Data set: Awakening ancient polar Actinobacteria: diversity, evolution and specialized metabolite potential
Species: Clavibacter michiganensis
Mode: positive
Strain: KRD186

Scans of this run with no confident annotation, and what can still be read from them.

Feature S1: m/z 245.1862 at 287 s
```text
x=239.960, abundance=5
x=199.180, abundance=50, ion=C11H23N2O+
x=185.946, abundance=5
x=183.038, abundance=5
x=181.097, abundance=7
x=171.836, abundance=5
x=132.102, abundance=11, ion=C6H14NO2+
x=132.081, abundance=6, ion=C9H10N+
x=131.068, abundance=6
x=130.065, abundance=100, ion=C9H8N+
x=128.050, abundance=5
x=120.938, abundance=4
x=119.853, abundance=5
x=112.093, abundance=6
x=104.017, abundance=5
x=101.127, abundance=5
x=96.895, abundance=5
x=89.976, abundance=8
x=88.114, abundance=5
x=86.097, abundance=43, ion=C5H12N+
x=82.008, abundance=5
```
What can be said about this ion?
C12H25N2O3+; most likely C12H24N2O3 as [M+H]+. No structure assigned. This scan alone may not settle the call. Confidence 0.80.

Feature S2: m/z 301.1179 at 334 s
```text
x=284.066, abundance=4
x=283.107, abundance=1
x=268.119, abundance=5
x=265.097, abundance=19, ion=C16H13N2O2+
x=253.096, abundance=2
x=249.981, abundance=2
x=247.086, abundance=21, ion=C16H11N2O+
x=240.085, abundance=2
x=239.243, abundance=1
x=239.081, abundance=100, ion=C14H11N2O2+
x=237.102, abundance=2
x=236.094, abundance=2
x=235.086, abundance=17, ion=C15H11N2O+
x=223.086, abundance=10, ion=C14H11N2O+
x=222.079, abundance=2
x=213.066, abundance=4
x=211.086, abundance=29, ion=C13H11N2O+
x=207.767, abundance=2
x=202.987, abundance=1
x=193.139, abundance=1
x=185.071, abundance=4
x=179.933, abundance=1
x=178.003, abundance=1
x=177.056, abundance=1
x=160.014, abundance=1
x=126.902, abundance=1
x=92.925, abundance=1
x=89.976, abundance=2
```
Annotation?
[M+H]+ of C16H16N2O4; best candidate, uncertain: 3,4,5-trihydroxy-1-(9H-pyrido[3,4-b]indol-1-yl)pentan-1-one, O=C(CC(O)C(O)CO)c1nccc2c1[nH]c1ccccc12. Confidence 0.54.
Chance of each structure for C16H16N2O4 [M+H]+: 3,4,5-trihydroxy-1-(9H-pyrido[3,4-b]indol-1-yl)pentan-1-one, O=C(CC(O)C(O)CO)c1nccc2c1[nH]c1ccccc12, p=54%; 3,4,5-trihydroxy-2-(9H-pyrido[3,4-b]indol-1-yl)pentanal, O=CC(c1nccc2c1[nH]c1ccccc12)C(O)C(O)CO, p=8%; not listed, p=38%

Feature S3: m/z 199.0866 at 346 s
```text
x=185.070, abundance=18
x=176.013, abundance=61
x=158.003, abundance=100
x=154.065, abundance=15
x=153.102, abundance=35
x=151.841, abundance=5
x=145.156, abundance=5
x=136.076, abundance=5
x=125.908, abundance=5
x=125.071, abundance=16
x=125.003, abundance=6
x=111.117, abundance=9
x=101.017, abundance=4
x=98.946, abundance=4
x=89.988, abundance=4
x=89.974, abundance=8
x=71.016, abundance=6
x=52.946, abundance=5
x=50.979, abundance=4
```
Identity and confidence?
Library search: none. No formula scored well. Losses from the precursor: CH3NO to 154.065. Low-mass fragments fit 136.076 C8H10NO+, 111.117 C8H15+.

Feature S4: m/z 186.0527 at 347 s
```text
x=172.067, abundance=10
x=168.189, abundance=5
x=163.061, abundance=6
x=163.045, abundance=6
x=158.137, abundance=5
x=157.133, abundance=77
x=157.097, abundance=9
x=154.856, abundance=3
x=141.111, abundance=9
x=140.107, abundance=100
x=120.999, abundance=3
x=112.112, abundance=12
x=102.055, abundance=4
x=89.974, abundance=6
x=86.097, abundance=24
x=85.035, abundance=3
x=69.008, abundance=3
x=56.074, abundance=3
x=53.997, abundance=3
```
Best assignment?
Best ion formula, uncertain: C9H9NNaO2+. This ion alone may not settle the call. Much of the strong signal is not assigned to this ion.

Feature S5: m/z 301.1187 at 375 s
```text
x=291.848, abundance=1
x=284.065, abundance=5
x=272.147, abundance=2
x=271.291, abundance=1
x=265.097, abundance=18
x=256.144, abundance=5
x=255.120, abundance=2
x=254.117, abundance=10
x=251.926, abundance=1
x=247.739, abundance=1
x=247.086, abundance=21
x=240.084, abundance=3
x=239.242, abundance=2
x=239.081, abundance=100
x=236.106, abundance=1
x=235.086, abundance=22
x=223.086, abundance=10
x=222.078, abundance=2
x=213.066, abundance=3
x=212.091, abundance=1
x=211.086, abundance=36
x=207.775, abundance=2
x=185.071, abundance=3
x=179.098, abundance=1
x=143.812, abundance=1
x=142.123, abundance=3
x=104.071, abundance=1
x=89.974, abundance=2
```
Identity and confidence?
Composition C16H17N2O4+; not identified further.

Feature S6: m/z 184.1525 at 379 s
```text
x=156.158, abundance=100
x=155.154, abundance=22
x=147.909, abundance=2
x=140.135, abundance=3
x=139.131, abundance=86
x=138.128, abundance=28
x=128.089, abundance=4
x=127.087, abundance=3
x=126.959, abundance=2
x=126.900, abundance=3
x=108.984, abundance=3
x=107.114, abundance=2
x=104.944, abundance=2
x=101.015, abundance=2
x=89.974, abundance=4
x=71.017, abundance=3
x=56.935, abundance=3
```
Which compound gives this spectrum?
Best ion formula, uncertain: C10H19N2O+. What was isolated is the M+1 isotope of that ion.

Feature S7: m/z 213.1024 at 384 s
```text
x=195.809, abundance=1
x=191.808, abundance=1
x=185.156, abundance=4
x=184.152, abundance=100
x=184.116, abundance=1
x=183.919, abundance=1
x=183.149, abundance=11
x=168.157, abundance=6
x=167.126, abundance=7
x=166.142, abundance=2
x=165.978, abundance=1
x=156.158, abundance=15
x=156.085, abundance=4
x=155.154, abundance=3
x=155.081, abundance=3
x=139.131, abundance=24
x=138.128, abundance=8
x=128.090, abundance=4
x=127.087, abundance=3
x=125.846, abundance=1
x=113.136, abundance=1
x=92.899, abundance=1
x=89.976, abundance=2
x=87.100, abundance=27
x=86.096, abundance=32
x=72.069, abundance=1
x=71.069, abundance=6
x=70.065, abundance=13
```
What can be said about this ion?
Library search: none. No formula scored well. Low-mass fragments fit 138.128 C9H16N+.

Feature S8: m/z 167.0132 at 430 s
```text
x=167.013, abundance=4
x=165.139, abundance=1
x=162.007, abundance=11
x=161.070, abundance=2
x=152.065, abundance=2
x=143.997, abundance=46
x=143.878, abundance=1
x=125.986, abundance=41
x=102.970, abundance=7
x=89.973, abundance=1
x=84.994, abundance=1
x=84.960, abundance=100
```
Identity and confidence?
Reads as inorganic or metal-containing ion. Confidence 0.80.
